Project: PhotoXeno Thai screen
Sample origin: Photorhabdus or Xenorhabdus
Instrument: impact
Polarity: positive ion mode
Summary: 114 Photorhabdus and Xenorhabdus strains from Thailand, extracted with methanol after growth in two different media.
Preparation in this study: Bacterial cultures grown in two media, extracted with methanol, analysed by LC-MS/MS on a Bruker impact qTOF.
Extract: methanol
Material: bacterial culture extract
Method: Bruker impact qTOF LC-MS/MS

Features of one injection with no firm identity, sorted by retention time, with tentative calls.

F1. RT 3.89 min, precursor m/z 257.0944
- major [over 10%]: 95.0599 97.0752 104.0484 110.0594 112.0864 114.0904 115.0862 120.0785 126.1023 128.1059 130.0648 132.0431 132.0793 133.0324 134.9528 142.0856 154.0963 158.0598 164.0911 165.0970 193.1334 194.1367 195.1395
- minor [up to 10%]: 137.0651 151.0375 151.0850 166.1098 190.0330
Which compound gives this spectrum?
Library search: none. No confident formula. Fragments with one fitting formula: 115.0862 C5H11N2O+.

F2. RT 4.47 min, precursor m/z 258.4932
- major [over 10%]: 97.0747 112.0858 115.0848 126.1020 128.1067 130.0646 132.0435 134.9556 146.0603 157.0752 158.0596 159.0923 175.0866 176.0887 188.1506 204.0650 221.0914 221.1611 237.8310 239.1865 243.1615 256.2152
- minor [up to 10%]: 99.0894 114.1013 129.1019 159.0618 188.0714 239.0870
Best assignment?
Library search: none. No confident formula.

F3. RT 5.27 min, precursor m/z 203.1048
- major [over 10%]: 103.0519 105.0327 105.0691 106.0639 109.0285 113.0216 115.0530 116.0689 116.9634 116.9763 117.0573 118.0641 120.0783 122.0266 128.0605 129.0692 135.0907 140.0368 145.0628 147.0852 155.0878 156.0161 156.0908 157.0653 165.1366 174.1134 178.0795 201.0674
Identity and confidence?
Tentative composition C13H15O2+. This scan alone may not settle the call. Much of the strong signal is not assigned to this ion.

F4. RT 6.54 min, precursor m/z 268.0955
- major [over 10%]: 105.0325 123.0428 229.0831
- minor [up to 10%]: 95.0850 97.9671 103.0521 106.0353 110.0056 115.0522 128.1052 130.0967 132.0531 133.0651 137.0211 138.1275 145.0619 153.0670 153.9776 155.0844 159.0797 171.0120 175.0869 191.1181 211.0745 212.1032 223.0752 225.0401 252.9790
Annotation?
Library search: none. Formula candidates: C16H14NO3+, score 0.79.

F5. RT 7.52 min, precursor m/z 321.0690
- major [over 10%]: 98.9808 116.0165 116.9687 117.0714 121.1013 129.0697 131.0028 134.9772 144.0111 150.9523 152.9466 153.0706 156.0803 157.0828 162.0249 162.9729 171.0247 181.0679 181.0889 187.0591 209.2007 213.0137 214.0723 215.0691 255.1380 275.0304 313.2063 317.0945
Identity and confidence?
Tentative composition C17H14NaO5+. Another ion of the same compound would help confirm this. Much of the strong signal is not assigned to this ion.
